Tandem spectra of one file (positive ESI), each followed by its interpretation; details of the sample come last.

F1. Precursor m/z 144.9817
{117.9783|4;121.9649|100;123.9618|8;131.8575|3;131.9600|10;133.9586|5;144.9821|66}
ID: Reads as inorganic or metal-containing ion. Elutes at 721 s.

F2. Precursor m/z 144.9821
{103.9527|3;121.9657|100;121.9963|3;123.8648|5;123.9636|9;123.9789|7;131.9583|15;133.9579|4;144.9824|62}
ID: Reads as inorganic or metal-containing ion. Elutes at 722 s.

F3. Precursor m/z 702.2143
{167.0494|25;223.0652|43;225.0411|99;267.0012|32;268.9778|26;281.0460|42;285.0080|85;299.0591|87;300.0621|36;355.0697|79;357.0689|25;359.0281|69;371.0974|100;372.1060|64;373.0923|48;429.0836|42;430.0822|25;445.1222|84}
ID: Reads as siloxane background ion. Elutes at 723 s.

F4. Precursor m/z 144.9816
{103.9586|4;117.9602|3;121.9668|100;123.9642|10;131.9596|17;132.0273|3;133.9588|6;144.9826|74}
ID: Reads as inorganic or metal-containing ion. Elutes at 723 s.

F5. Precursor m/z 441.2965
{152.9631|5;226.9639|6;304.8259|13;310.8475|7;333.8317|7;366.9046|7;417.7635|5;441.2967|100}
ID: Tentative composition C26H42NaO4+. Another ion of the same compound would help confirm this. Elutes at 724 s.

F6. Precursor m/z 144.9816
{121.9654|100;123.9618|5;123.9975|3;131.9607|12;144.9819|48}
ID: Reads as inorganic or metal-containing ion. Elutes at 724 s.

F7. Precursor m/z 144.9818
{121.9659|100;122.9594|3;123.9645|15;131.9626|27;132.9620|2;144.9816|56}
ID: Reads as inorganic or metal-containing ion. Elutes at 725 s.

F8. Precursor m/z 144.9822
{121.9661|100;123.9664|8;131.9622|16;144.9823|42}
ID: Reads as inorganic or metal-containing ion. Elutes at 725 s.

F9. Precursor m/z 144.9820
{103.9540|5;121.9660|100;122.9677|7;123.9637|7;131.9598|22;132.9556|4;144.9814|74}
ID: Reads as inorganic or metal-containing ion. Elutes at 726 s.

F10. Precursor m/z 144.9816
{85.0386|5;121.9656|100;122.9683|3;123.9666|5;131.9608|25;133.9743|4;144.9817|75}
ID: Reads as inorganic or metal-containing ion. Elutes at 726 s.

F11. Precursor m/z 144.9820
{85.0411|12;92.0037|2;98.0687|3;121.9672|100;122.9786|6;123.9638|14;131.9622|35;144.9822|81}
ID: Reads as inorganic or metal-containing ion. Elutes at 728 s.

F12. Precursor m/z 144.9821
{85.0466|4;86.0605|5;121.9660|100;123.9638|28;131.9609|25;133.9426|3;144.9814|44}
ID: Reads as inorganic or metal-containing ion. Elutes at 728 s.

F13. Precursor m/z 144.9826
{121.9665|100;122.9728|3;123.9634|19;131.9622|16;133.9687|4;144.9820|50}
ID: Reads as inorganic or metal-containing ion. A better scan would help confirm this. Elutes at 729 s.

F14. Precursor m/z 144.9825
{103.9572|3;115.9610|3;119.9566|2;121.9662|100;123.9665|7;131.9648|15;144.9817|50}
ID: Reads as inorganic or metal-containing ion. A better scan would help confirm this. Elutes at 729 s.

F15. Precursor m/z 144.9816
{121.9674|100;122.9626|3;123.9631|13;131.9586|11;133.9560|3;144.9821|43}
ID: Reads as inorganic or metal-containing ion. Elutes at 731 s.

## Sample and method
Acquired on: maXis 4G
Run type: blank
Study: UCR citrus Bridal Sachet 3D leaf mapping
